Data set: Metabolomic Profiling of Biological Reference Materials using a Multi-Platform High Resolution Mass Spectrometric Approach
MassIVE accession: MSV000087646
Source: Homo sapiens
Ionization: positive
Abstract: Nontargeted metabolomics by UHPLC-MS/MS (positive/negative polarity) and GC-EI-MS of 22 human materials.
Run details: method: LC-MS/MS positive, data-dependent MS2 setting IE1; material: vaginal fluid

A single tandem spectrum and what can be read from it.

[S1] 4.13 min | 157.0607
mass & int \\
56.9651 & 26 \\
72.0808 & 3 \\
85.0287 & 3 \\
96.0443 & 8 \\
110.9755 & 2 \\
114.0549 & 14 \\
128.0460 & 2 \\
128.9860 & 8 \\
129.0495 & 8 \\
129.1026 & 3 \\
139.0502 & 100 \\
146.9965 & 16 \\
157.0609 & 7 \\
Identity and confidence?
Tentatively Cc1[nH]c(=O)[nH]c(=O)c1CO (C6H8N2O3, [M+H]+). Class: Diazines.
Structure candidates for C6H8N2O3 [M+H]+, most likely first: Cc1[nH]c(=O)[nH]c(=O)c1CO (0.57); 5-(2-hydroxyethyl)-1H-pyrimidine-2,4-dione, O=c1[nH]cc(CCO)c(=O)[nH]1 (0.11); 5-(hydroxymethyl)-1-methylpyrimidine-2,4-dione, Cn1cc(CO)c(=O)[nH]c1=O (0.06); not listed (0.26)
Peaks: 157.0609 C6H9N2O3+ (precursor); 139.0502 C6H7N2O2+ (loss of H2O); 114.0549 C5H8NO2+ (loss of HNCO); 96.0443 C5H6NO+ (loss of CH3NO2)
